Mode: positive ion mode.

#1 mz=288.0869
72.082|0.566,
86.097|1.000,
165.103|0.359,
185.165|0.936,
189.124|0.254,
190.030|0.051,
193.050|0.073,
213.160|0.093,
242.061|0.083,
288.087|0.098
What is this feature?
Low-mass fragments fit 86.097 C5H12N+, 72.082 C4H10N+. Often a marker: 86.097 (leucine or isoleucine immonium); isomers are possible. RT 355 s.

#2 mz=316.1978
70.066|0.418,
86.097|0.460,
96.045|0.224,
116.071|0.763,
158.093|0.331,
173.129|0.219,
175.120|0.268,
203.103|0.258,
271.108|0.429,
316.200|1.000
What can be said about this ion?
Low-mass fragments fit 173.129 C8H17N2O2+, 158.093 C6H12N3O2+, 116.071 C5H10NO2+, 96.045 C5H6NO+, 86.097 C5H12N+, 70.066 C4H8N+. Often a marker: 86.097 (leucine or isoleucine immonium), 70.066 (proline immonium); isomers are possible. RT 367 s.

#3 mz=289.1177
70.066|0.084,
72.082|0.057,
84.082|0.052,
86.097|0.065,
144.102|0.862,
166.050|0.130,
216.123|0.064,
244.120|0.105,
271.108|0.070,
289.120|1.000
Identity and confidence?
Tentative formulas, best first: C15H17N2O4+ (56% of fragment height). Top candidate: [M+H]+ of C15H16N2O4. Under C15H17N2O4+: fragments: 166.050 C8H8NO3+, 86.097 C5H12N+, 84.082 C5H10N+, 72.082 C4H10N+, 70.066 C4H8N+. RT 361 s.

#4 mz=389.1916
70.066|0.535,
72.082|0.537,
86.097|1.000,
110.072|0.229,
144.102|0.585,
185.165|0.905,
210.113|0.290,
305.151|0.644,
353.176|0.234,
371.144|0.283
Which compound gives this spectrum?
Tentative formulas, best first: C17H29N2O8+ (79% of fragment height). Under C17H29N2O8+: fragment formulas: 305.151 C16H21N2O4+, 210.113 C11H16NO3+, 185.165 C10H21N2O+, 144.102 C7H14NO2+, 86.097 C5H12N+, 72.082 C4H10N+, 70.066 C4H8N+. RT 368 s.

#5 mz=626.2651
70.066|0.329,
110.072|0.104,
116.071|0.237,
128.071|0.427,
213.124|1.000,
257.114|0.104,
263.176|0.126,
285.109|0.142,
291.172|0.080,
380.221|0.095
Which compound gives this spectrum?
Low-mass fragments fit 128.071 C6H10NO2+, 116.071 C5H10NO2+, 110.072 C5H8N3+. RT 365 s.

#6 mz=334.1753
70.066|0.171 (C4H8N+),
84.082|0.164 (C5H10N+),
86.097|0.215 (C5H12N+),
175.087|0.091 (C10H11N2O+),
180.066|0.106 (C9H10NO3+),
231.151|0.139 (C14H19N2O+),
259.145|1.000 (C15H19N2O2+ loss of C2H5NO2),
288.172|0.595 (C16H22N3O2+ loss of CH2O2),
316.168|0.118 (C17H22N3O3+ loss of H2O),
334.178|0.843 (C17H24N3O4+ precursor)
Which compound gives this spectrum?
C17H24N3O4+; most likely C17H23N3O4 as [M+H]+. No structure assigned. RT 366 s.

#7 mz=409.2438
70.066|1.000 (C4H8N+),
72.082|0.253 (C4H10N+),
86.097|0.231 (C5H12N+),
110.072|0.215 (C5H8N3+),
169.134|0.429 (C9H17N2O+),
197.129|0.343 (C10H17N2O2+),
213.124|0.489 (C10H17N2O3+),
263.175|0.288,
278.089|0.324,
310.177|0.445 (C15H24N3O4+ loss of C5H9NO)
Identity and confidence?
Best ion formula, uncertain: C20H33N4O5+. This spectrum alone may not be enough to confirm it. RT 359 s.
Possible structures for C20H32N4O5 [M+H]+ (probability): 0.12 CC(C)C(NC(=O)C1CCCN1C(=O)C1CCCN1C(=O)C1CCCN1)C(=O)O (in silico); 0.88 something else

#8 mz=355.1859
70.066|0.545 (C4H8N+),
81.034|0.619 (C5H5O+),
97.029|0.569 (C5H5O2+),
175.087|0.400 (C10H11N2O+),
193.098|0.618 (C10H13N2O2+),
196.097|0.528 (C10H14NO3+),
224.078|0.635,
295.130|1.000 (C14H19N2O5+ loss of C3H8O),
337.140|0.352,
355.185|0.919 (C17H27N2O6+ precursor)
Annotation?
C17H27N2O6+; most likely C17H26N2O6 as [M+H]+. No structure assigned. RT 356 s.

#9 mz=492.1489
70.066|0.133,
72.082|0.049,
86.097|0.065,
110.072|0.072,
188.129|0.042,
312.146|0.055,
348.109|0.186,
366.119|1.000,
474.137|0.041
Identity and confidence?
Tentative formulas, best first: C23H26NO11+ (87% of fragment height); C17H27N5O10P+ (93% of fragment height). Under C23H26NO11+: fragment formulas: 366.119 C17H20NO8+, 348.109 C17H18NO7+, 312.146 C15H22NO6+, 188.129 C9H18NO3+, 86.097 C5H12N+, 72.082 C4H10N+, 70.066 C4H8N+. RT 354 s.

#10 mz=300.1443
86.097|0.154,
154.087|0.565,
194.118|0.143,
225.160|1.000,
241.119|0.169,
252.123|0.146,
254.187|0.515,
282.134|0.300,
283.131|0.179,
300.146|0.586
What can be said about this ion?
Best ion formula, uncertain: C14H22NO6+. This ion alone may not settle the call. RT 364 s.

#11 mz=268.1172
70.066|0.332 (C4H8N+),
81.034|0.149 (C5H5O+),
96.045|0.191 (C5H6NO+),
111.045|0.212 (C6H7O2+),
205.098|0.139,
222.111|0.126,
222.134|0.139,
250.071|0.149,
250.107|0.290,
268.118|1.000 (C13H18NO5+ precursor)
Best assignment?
Best ion formula, uncertain: C13H18NO5+. RT 360 s.

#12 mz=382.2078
110.072|0.042 (C5H8N3+),
156.077|0.118 (C6H10N3O2+),
161.060|0.284 (C10H9O2+),
179.071|1.000 (C10H11O3+),
242.114|0.053 (C10H16N3O4+),
250.094|0.048 (C10H12N5O3+),
364.151|0.269
Best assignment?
C17H28N5O5+; most likely C17H27N5O5 as [M+H]+. No structure assigned. A better scan would help confirm this. RT 369 s.

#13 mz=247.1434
70.030|0.045 (C3H4NO+),
86.097|0.177 (C5H12N+),
102.056|0.099 (C4H8NO2+),
132.102|0.055 (C6H14NO2+),
158.060|0.157 (C10H8NO+ loss of C4H11NO),
160.076|0.053 (C10H10NO+ loss of C4H9NO),
175.087|0.047 (C10H11N2O+ loss of C4H8O),
201.103|0.827 (C12H13N2O+ loss of C2H6O),
201.124|0.138,
247.145|1.000 (C14H19N2O2+ precursor)
What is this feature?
Best ion formula, uncertain: C14H19N2O2+. RT 362 s.

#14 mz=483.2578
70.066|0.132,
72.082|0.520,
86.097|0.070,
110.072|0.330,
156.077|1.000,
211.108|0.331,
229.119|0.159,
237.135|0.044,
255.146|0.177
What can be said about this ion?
Low-mass fragments fit 156.077 C6H10N3O2+, 110.072 C5H8N3+, 86.097 C5H12N+, 72.082 C4H10N+, 70.066 C4H8N+. Often a marker: 110.072 (histidine immonium); isomers are possible. RT 369 s.

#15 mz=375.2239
72.082|0.252 (C4H10N+),
86.097|1.000 (C5H12N+),
164.107|0.204 (C10H14NO+),
196.134|0.348 (C11H18NO2+),
212.129|0.184 (C11H18NO3+),
213.124|0.679 (C10H17N2O3+),
230.140|0.594 (C11H20NO4+),
309.182|0.723,
339.193|0.198,
357.205|0.258
Annotation?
Best ion formula, uncertain: C16H31N4O6+. This ion alone may not settle the call. RT 365 s.

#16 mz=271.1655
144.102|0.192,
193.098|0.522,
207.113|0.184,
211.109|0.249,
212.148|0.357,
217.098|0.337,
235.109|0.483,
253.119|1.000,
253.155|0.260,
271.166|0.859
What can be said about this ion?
Best ion formula, uncertain: C13H23N2O4+. A better scan would help confirm this. RT 365 s.

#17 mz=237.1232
70.066|0.027 (C4H8N+),
120.081|0.031 (C8H10N+),
146.097|0.124 (C10H12N+ loss of C2H5NO3),
147.100|0.110,
174.092|0.029 (C11H12NO+ loss of CH5NO2),
175.095|0.240,
177.103|0.024,
192.102|0.466 (C11H14NO2+ loss of CH3NO),
219.114|0.048 (C12H15N2O2+ loss of H2O),
237.124|1.000 (C12H17N2O3+ precursor)
Identity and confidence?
C12H17N2O3+; most likely C12H16N2O3 as [M+H]+. No structure assigned. RT 354 s.
Possible structures for C12H16N2O3 [M+H]+ (probability): 0.13 CC(NC(Cc1ccccc1)C(N)=O)C(=O)O; 0.87 something else

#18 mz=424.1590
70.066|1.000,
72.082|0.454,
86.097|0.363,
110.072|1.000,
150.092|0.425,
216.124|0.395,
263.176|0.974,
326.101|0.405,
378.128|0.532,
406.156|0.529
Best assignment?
Low-mass fragments fit 150.092 C9H12NO+, 110.072 C5H8N3+, 86.097 C5H12N+, 72.082 C4H10N+, 70.066 C4H8N+. Often a marker: 110.072 (histidine immonium), 86.097 (leucine or isoleucine immonium), 70.066 (proline immonium); isomers are possible. RT 356 s.

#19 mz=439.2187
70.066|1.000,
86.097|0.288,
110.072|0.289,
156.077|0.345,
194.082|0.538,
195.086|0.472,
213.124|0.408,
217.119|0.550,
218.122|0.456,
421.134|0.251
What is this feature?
Low-mass fragments fit 156.077 C6H10N3O2+, 110.072 C5H8N3+, 86.097 C5H12N+, 70.066 C4H8N+. Often a marker: 110.072 (histidine immonium), 86.097 (leucine or isoleucine immonium), 70.066 (proline immonium); isomers are possible. Tentative formulas, best first: C20H31N4O7+ (74% of fragment height). RT 363 s.

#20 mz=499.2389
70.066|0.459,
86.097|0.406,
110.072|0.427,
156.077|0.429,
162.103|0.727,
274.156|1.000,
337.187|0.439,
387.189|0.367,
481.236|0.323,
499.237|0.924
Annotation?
Losses from the precursor: C6H10O5 to 337.187. Low-mass fragments fit 162.103 C9H12N3+, 156.077 C6H10N3O2+, 110.072 C5H8N3+, 86.097 C5H12N+, 70.066 C4H8N+. Often a marker: 110.072 (histidine immonium), 86.097 (leucine or isoleucine immonium), 70.066 (proline immonium); isomers are possible. RT 361 s.

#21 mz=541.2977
70.066|1.000 (C4H8N+),
86.097|0.485 (C5H12N+),
116.071|0.287 (C5H10NO2+),
156.077|0.306 (C6H10N3O2+),
183.150|0.308 (C10H19N2O+),
211.144|0.298 (C11H19N2O2+),
234.109|0.302 (C8H16N3O5+),
241.083|0.258 (C10H13N2O5+),
244.130|0.857 (C10H18N3O4+),
297.121|0.374 (C12H17N4O5+)
Annotation?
C24H41N6O8+; most likely C24H40N6O8 as [M+H]+. No structure assigned. RT 356 s.

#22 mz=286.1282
70.066|0.198 (C4H8N+),
72.082|0.160 (C4H10N+),
86.097|0.089 (C5H12N+),
116.071|0.593 (C5H10NO2+),
143.118|0.278,
144.102|0.092 (C7H14NO2+),
240.099|0.217,
268.119|0.124 (C13H18NO5+ loss of H2O),
269.150|0.101,
286.130|1.000 (C13H20NO6+ precursor)
Best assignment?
Best ion formula, uncertain: C13H20NO6+. RT 360 s.

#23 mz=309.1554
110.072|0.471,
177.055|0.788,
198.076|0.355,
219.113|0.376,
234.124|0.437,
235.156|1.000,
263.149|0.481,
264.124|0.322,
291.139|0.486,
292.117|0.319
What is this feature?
Losses from the precursor: C2H2O3 to 235.156, C2H5NO2 to 234.124. Low-mass fragments fit 110.072 C5H8N3+. Often a marker: 110.072 (histidine immonium); isomers are possible. RT 363 s.

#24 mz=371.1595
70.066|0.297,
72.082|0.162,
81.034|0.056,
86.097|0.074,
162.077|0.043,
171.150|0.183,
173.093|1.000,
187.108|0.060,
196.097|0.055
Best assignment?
Tentative formulas, best first: C20H23N2O5+ (91% of fragment height). Top candidate: [M+H]+ of C20H22N2O5. Under C20H23N2O5+: assigned ions: 196.097 C10H14NO3+, 187.108 C8H15N2O3+, 173.093 C7H13N2O3+, 162.077 C6H12NO4+, 86.097 C5H12N+, 81.034 C5H5O+, 72.082 C4H10N+, 70.066 C4H8N+. RT 353 s.

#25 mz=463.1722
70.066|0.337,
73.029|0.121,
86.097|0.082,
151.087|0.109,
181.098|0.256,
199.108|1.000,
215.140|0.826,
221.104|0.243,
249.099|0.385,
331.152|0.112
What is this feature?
Low-mass fragments fit 151.087 C8H11N2O+, 86.097 C5H12N+, 73.029 C3H5O2+, 70.066 C4H8N+. Often a marker: 70.066 (proline immonium); isomers are possible. Tentative formulas, best first: C23H23N6O5+ (97% of fragment height). RT 359 s.

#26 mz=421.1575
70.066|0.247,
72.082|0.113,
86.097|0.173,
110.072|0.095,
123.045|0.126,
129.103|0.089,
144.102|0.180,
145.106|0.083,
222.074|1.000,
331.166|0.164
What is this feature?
Low-mass fragments fit 144.102 C7H14NO2+, 129.103 C6H13N2O+, 123.045 C7H7O2+, 110.072 C5H8N3+, 86.097 C5H12N+, 72.082 C4H10N+, 70.066 C4H8N+. Often a marker: 86.097 (leucine or isoleucine immonium), 70.066 (proline immonium); isomers are possible. Tentative formulas, best first: C18H26N2NaO8+ (80% of fragment height); C16H21N8O6+ (78% of fragment height). RT 357 s.

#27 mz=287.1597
86.097|0.057 (C5H12N+),
108.045|1.000 (C6H6NO+),
126.055|0.110 (C6H8NO2+),
144.102|0.068 (C7H14NO2+),
177.103|0.132 (C10H13N2O+),
178.074|0.076,
195.113|0.175 (C10H15N2O2+ loss of C3H8O3),
257.105|0.089,
269.150|0.092 (C13H21N2O4+ loss of H2O),
287.162|0.127 (C13H23N2O5+ precursor)
Best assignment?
Best ion formula, uncertain: C13H23N2O5+. A better scan would help confirm this. RT 369 s.

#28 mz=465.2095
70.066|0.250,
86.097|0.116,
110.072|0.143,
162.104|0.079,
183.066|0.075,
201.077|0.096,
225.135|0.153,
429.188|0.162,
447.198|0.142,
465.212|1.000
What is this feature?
Low-mass fragments fit 162.104 C9H12N3+, 110.072 C5H8N3+, 86.097 C5H12N+, 70.066 C4H8N+. Often a marker: 110.072 (histidine immonium), 86.097 (leucine or isoleucine immonium), 70.066 (proline immonium); isomers are possible. RT 360 s.

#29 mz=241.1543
70.066|0.218 (C4H8N+),
84.045|0.079 (C4H6NO+),
86.097|0.121 (C5H12N+),
112.040|0.103 (C5H6NO2+),
144.102|0.137 (C7H14NO2+ loss of C5H7NO),
195.149|0.165 (C11H19N2O+ loss of CH2O2),
223.111|0.098,
224.055|0.090,
224.092|0.110,
241.155|1.000 (C12H21N2O3+ precursor)
Which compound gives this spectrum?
Best ion formula, uncertain: C12H21N2O3+. RT 360 s.

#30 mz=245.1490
70.066|1.000 (C4H8N+),
86.097|0.054 (C5H12N+),
120.081|0.055 (C8H10N+),
130.087|0.049 (C6H12NO2+),
154.087|0.088 (C8H12NO2+ loss of C3H9NO2),
171.113|0.052 (C8H15N2O2+ loss of C3H6O2),
199.108|0.083,
200.092|0.134 (C9H14NO4+ loss of C2H7N)
Annotation?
C11H21N2O4+; most likely C11H20N2O4 as [M+H]+. No structure assigned. RT 364 s.

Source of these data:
Source given for the study: cereal vinegar sediment (food)
MS platform: Q Exactive HF-X
Study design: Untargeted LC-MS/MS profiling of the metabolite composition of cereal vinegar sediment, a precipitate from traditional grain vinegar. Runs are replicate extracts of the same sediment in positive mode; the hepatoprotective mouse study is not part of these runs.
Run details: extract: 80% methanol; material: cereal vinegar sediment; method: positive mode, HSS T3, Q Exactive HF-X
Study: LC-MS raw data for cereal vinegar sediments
